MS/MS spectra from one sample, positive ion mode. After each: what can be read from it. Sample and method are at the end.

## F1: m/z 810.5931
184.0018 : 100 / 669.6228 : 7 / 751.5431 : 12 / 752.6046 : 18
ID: Probably PC 38:4, C46H84NO8P, as [M+H]+. Estimated probability 0.71. Retention 58.0 min.
Assigned peaks: m/z 752.6046 C45H85O6P+• | m/z 751.5431 C43H78NO7P+•

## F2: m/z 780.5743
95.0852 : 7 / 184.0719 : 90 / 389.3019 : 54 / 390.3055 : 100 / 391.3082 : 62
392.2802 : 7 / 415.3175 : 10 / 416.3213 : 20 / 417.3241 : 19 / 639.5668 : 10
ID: By mass alone: 95.0852 C7H11+. Retention 57.5 min.

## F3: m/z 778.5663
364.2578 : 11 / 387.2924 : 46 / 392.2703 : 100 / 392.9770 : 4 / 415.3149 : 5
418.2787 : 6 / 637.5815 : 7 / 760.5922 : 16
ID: Best ion formula, uncertain: C45H81NO7P+. Estimated probability 0.70. Retention 58.1 min.
Assigned peaks: m/z 364.2578 C18H39NO4P+

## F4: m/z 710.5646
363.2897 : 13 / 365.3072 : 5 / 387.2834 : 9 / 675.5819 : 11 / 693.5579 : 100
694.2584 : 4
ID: Best ion formula, uncertain: C45H76NO5+. Much of the strong signal is not assigned to this ion. Retention 57.6 min.

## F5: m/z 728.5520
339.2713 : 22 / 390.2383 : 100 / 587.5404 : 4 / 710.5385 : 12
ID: Likely formula C41H78NO7P ([M+H]+, ion C41H79NO7P+). Class: Glycerophospholipids. A better scan would help confirm this. Estimated probability 0.93. Retention 57.6 min.
Assigned peaks: m/z 390.2383 C19H37NO5P+

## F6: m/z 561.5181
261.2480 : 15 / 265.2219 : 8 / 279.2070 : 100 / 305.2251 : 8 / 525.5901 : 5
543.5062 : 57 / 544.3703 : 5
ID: Best ion formula, uncertain: C37H69O3+. A better scan would help confirm this. Much of the strong signal is not assigned to this ion. Retention 57.5 min.

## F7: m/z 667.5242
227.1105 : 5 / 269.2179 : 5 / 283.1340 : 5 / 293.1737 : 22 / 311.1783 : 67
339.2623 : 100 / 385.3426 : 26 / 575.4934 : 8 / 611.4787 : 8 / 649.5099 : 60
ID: Best ion formula, uncertain: C43H71O5+. A better scan would help confirm this. Retention 57.9 min.

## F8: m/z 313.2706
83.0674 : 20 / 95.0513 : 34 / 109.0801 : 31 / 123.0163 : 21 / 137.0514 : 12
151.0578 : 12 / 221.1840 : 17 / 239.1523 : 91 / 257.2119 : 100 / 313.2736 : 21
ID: Composition C19H37O3+; not identified further. A better scan would help confirm this. Much of the strong signal is not assigned to this ion. Retention 57.5 min.

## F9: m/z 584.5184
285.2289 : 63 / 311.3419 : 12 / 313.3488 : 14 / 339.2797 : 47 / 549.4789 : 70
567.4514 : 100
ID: Best ion formula, uncertain: C35H70NO5+. Retention 57.7 min.

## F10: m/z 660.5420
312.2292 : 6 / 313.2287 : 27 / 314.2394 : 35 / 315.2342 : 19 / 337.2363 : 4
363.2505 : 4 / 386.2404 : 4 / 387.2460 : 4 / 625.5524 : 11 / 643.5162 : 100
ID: Best ion formula, uncertain: C41H72NO5+. The selected precursor is its M+2 isotope peak. Retention 57.6 min.

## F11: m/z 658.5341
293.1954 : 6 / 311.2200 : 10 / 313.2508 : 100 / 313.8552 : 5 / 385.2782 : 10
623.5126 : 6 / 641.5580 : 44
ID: Best ion formula, uncertain: C41H72NO5+. Retention 57.5 min.
Assigned peaks: m/z 313.2508 C22H33O+ | m/z 311.2200 C18H31O4+

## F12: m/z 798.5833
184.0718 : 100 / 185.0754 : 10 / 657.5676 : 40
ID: Best ion formula, uncertain: C45H83NO8P+. The selected precursor is its M+2 isotope peak. Estimated probability 0.56. Retention 58.3 min.

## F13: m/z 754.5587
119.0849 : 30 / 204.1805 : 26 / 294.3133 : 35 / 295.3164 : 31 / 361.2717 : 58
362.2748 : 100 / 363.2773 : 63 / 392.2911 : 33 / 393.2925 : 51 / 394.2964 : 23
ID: By mass alone: 119.0849 C9H11+. Retention 57.9 min.

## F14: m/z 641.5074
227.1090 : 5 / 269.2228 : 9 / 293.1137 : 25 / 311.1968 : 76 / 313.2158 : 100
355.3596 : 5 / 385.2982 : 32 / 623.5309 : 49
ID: Composition C41H69O5+; not identified further. A better scan would help confirm this. Retention 57.8 min.

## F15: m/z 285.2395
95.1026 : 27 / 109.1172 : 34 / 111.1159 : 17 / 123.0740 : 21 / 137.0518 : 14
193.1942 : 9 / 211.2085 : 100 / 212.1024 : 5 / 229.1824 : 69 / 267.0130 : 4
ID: Composition C17H33O3+; not identified further. A better scan would help confirm this. Much of the strong signal is not assigned to this ion. Retention 57.6 min.

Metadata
Species: Mus musculus
Strain: C57BL/6J
Method: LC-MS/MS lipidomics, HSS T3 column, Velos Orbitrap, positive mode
Material: lung
Data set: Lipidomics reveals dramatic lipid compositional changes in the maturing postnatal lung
